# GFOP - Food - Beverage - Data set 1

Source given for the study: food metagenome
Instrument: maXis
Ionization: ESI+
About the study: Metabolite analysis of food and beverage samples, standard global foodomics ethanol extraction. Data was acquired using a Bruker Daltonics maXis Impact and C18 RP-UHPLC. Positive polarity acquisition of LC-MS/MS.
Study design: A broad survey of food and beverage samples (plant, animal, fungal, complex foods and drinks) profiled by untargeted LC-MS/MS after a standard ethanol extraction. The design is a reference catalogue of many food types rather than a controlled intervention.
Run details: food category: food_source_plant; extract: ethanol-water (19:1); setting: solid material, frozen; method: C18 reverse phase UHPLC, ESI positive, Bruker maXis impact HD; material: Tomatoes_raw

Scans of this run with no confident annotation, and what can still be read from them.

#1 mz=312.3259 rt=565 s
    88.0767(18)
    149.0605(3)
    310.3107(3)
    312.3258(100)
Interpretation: Ion formula C20H42NO+; adduct and structure open. A better scan would help confirm this.

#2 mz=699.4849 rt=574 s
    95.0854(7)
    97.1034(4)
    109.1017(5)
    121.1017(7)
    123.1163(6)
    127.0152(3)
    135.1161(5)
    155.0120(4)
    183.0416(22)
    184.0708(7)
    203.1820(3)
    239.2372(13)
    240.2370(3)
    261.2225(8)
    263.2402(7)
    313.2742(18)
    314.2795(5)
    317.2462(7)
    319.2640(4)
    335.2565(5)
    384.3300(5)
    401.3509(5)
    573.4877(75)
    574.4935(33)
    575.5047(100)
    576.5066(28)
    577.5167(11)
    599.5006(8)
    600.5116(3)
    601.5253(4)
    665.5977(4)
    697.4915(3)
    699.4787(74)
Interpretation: By mass alone: 123.1163 C9H15+, 121.1017 C9H13+, 109.1017 C8H13+, 95.0854 C7H11+. No confident formula. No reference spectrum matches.

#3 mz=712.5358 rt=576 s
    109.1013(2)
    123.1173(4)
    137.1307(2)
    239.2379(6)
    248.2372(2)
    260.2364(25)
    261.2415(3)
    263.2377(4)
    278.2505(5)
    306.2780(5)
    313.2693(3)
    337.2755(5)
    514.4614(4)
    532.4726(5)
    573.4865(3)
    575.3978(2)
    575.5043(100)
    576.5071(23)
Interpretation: Tentatively the lipid HexCer 34:3;O3 (C40H73NO9, [M+H]+). (p = 0.69).
Assigned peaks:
- 575.5043 C37H67O4+
- 532.4726 C34H62NO3+
- 514.4614 C34H60NO2+
- 306.2780 C20H36NO+
- 260.2364 C18H30N+
- 123.1173 C9H15+

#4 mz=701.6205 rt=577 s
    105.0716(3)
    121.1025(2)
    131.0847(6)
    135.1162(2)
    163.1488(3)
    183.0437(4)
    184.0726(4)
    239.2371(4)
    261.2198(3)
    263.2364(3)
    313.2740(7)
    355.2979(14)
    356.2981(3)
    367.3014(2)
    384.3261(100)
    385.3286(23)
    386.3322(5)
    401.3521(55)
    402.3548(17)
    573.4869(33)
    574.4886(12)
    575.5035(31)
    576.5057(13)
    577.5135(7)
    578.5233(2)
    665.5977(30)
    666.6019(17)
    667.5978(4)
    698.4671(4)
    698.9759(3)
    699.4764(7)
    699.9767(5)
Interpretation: Best ion formula, uncertain: C44H81N2O4+. (p = 0.52).
Chance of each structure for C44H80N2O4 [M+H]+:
- CCCCCCC(O)CCCCCCCCCCC(=O)NCc1cccc(CNC(=O)CCCCCCCCCCC(O)CCCCCC)c1, p=0.14
- CCCCCCC(O)CCCCCCCCCCC(=O)NCc1ccc(CNC(=O)CCCCCCCCCCC(O)CCCCCC)cc1, p=0.08
- something else, p=0.78
Assigned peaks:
- 666.6019 C44H78N2O2+•
- 665.5977 C44H77N2O2+
- 575.5035 C37H67O4+
- 573.4869 C37H65O4+
- 401.3521 C26H45N2O+
- 384.3261 C26H42NO+
- 355.2979 C25H39O+
- 313.2740 C19H37O3+
- 131.0847 C10H11+

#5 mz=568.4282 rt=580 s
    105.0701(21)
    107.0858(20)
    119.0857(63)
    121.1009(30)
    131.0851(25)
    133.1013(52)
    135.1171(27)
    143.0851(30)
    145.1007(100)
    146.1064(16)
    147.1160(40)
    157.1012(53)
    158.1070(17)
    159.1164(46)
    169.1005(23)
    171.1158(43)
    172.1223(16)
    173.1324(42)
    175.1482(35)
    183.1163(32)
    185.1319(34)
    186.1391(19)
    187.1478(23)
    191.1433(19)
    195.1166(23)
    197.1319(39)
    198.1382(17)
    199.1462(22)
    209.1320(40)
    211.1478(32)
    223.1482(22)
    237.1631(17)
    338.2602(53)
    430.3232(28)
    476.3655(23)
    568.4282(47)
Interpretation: By mass alone: 173.1324 C13H17+, 171.1158 C13H15+, 169.1005 C13H13+, 159.1164 C12H15+, 157.1012 C12H13+, 147.1160 C11H15+, 145.1007 C11H13+, 143.0851 C11H11+, 135.1171 C10H15+, 133.1013 C10H13+, 131.0851 C10H11+, 121.1009 C9H13+, 119.0857 C9H11+, 107.0858 C8H11+, 105.0701 C8H9+. Formula candidates: C36H59NO2P+ (score 0.09, explains 100%). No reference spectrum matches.

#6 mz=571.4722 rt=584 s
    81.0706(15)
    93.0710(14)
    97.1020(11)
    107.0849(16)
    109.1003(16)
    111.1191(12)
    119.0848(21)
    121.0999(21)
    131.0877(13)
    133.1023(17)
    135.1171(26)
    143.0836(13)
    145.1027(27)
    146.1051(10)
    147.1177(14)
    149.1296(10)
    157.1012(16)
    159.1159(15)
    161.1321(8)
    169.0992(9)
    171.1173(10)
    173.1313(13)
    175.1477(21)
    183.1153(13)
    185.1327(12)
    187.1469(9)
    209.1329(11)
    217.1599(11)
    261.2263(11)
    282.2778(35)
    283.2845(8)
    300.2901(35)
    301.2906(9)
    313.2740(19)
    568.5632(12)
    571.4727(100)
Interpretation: Best ion formula, uncertain: C37H63O4+. Another ion of the same compound would help confirm this.

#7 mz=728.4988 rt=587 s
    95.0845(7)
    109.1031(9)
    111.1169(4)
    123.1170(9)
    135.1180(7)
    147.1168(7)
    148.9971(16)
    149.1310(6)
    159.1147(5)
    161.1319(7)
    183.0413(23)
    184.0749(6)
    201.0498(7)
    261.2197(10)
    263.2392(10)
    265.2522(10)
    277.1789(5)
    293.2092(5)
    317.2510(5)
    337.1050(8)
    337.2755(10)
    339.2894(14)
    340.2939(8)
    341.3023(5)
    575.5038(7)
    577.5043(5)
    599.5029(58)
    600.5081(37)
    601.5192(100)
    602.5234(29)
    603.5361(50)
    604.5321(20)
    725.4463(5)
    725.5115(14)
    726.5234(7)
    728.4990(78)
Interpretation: By mass alone: 161.1319 C12H17+, 147.1168 C11H15+, 123.1170 C9H15+, 95.0845 C7H11+. No confident formula. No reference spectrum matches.

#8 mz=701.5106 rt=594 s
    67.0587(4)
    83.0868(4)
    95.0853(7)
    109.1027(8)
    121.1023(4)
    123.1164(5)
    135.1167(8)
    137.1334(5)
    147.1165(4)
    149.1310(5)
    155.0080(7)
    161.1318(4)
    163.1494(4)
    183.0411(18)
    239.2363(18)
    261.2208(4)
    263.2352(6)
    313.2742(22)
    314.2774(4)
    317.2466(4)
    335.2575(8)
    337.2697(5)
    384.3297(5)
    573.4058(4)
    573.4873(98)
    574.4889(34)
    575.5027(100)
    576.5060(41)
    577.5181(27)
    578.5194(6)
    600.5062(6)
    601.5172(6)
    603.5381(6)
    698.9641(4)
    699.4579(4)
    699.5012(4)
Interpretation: Tentatively 1-palmitoyl-2-linoleoyl-glycero-3-phosphoethanol, CCCCCC=CCC=CCCCCCCCC(=O)OC(COC(=O)CCCCCCCCCCCCCCC)COP(=O)(O)OCC or a related isomer (C39H73O8P, [M+H]+). Class: Glycerophospholipids. (p = 0.54).
Chance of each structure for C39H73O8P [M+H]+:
- 1-palmitoyl-2-linoleoyl-glycero-3-phosphoethanol, CCCCCC=CCC=CCCCCCCCC(=O)OC(COC(=O)CCCCCCCCCCCCCCC)COP(=O)(O)OCC, p=0.54
- CCCCCC=CCC=CCCCCCCCC(=O)OCC(COP(=O)(O)OCC)OC(=O)CCCCCCCCCCCCCCC, p=0.13
- CCCCCC=CCC=CCCCCCCCC(=O)OC(COC(=O)C(C)CCCCCCCCCCCCC)COP(=O)(O)OCC, p=0.03
- something else, p=0.30
Assigned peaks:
- 601.5172 C39H69O4+
- 577.5181 C37H69O4+
- 575.5027 C37H67O4+
- 573.4873 C37H65O4+
- 335.2575 C21H35O3+
- 313.2742 C19H37O3+
- 263.2352 C18H31O+
- 239.2363 C16H31O+
- 183.0411 C5H12O5P+
- 147.1165 C11H15+
- 135.1167 C10H15+
- 123.1164 C9H15+
- 95.0853 C7H11+
